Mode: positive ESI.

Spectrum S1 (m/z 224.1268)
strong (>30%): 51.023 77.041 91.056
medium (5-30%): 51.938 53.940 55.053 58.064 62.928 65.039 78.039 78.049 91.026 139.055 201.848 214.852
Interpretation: Ion formula C12H18NO3+; adduct and structure open. This scan alone may not settle the call. Much of the strong signal is not assigned to this ion. RT 0.1 min.

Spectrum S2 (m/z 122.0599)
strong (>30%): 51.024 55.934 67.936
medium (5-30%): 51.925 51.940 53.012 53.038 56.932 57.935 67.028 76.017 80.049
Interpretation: Ion C7H8NO+, likely [M+H]+ of C7H7NO; structure open. Much of the strong signal is not assigned to this ion. RT 0.6 min.

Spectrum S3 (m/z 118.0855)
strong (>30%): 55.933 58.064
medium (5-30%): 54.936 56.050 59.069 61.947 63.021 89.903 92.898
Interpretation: Ion formula C5H12NO2+; adduct and structure open. Much of the strong signal is not assigned to this ion. RT 0.4 min.

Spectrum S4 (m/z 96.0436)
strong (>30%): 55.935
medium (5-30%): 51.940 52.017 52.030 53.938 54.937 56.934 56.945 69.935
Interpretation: Ion formula C5H6NO+; adduct and structure open. This scan alone may not settle the call. Much of the strong signal is not assigned to this ion. RT 0.5 min.

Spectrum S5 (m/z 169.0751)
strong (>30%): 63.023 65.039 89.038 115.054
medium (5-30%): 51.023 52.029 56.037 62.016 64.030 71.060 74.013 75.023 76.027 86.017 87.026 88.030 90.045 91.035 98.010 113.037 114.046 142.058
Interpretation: [M+H]+ of C11H8N2; best candidate, uncertain: Norharman, c1ccc2c(c1)[nH]c1cnccc12. RT 1.1 min.
Possible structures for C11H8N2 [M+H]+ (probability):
- 0.52 Norharman, c1ccc2c(c1)[nH]c1cnccc12
- 0.04 C1=Cc2c[nH]c3cccc(c23)C=N1
- 0.44 not listed

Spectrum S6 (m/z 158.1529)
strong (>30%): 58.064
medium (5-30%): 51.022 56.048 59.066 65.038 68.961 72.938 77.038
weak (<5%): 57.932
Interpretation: Ion C9H20NO+, likely [M+H]+ of C9H19NO; structure open. RT 0.5 min.
Possible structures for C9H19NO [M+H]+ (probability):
- 0.14 2,2,6,6-Tetramethyl-4-piperidinol, CC1(C)CC(O)CC(C)(C)N1
- 0.86 not listed

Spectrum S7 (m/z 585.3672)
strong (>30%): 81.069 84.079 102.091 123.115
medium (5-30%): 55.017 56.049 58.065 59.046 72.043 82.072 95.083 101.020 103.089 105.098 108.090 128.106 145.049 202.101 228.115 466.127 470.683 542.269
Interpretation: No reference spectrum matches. No formula scored well. Low-mass fragments fit 72.043 C3H6NO+, 58.065 C3H8N+, 56.049 C3H6N+, 55.017 C3H3O+. RT 1.0 min.

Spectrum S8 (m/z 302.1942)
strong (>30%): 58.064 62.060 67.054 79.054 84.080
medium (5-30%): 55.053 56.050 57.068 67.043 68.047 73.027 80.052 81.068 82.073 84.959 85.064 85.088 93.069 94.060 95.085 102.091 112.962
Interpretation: Ion C15H28NO5+, likely [M+H]+ of C15H27NO5; structure open. RT 0.7 min.
Possible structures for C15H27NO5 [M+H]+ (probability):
- 0.11 CC1(C)CC(OC(=O)CCC(=O)O)CC(C)(C)N1CCO
- 0.04 CC1(C)CC(O)CC(C)(C)N1CCOC(=O)CCC(=O)O
- 0.85 not listed

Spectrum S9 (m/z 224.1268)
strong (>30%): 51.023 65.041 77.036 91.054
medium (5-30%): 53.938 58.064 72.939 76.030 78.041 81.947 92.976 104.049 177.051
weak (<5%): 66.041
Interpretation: Ion formula C12H18NO3+; adduct and structure open. This scan alone may not settle the call. Much of the strong signal is not assigned to this ion. RT 0.7 min.

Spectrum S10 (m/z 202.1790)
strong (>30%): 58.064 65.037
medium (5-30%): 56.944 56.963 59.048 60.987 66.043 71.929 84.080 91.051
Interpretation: Best ion formula, uncertain: C11H24NO2+. This scan alone may not settle the call. Much of the strong signal is not assigned to this ion. RT 0.5 min.

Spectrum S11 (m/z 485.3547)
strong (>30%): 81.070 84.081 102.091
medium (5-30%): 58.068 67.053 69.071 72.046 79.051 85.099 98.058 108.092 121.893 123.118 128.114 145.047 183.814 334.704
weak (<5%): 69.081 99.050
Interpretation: Ion C26H49N2O6+, likely [M+H]+ of C26H48N2O6; structure open. This scan alone may not settle the call. RT 0.9 min.
Possible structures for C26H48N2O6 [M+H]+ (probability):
- 0.20 CC1(C)CC(OC(=O)CCC(=O)OC2CC(C)(C)N(CCO)C(C)(C)C2)CC(C)(C)N1CCO
- 0.03 CC1(C)CC(OC(=O)CCCCCCC(=O)OC2CC(C)(C)N(O)C(C)(C)C2)CC(C)(C)N1O
- 0.03 CC1(C)CC(C(CC(=O)O)(C(=O)O)C2CC(C)(C)N(CCO)C(C)(C)C2)CC(C)(C)N1CCO
- 0.74 not listed

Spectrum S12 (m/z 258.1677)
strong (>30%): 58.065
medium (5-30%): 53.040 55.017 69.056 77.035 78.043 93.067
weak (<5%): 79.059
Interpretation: Best ion formula, uncertain: C13H24NO4+. This scan alone may not settle the call. RT 0.8 min.

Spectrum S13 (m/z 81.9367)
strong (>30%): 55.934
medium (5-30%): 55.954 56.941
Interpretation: Likely inorganic or metal-containing ion. RT 1.0 min.

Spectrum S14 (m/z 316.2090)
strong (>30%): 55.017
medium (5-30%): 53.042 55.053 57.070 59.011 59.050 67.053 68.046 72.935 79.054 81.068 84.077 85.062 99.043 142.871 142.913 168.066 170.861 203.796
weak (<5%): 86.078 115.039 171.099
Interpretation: Best ion formula, uncertain: C16H30NO5+. RT 1.0 min.

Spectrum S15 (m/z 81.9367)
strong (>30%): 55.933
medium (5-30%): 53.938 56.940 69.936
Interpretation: Likely inorganic or metal-containing ion. RT 0.7 min.

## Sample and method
Species: Antarctic bacteria
Instrument: Agilent QTOF
Medium: ISP4
Data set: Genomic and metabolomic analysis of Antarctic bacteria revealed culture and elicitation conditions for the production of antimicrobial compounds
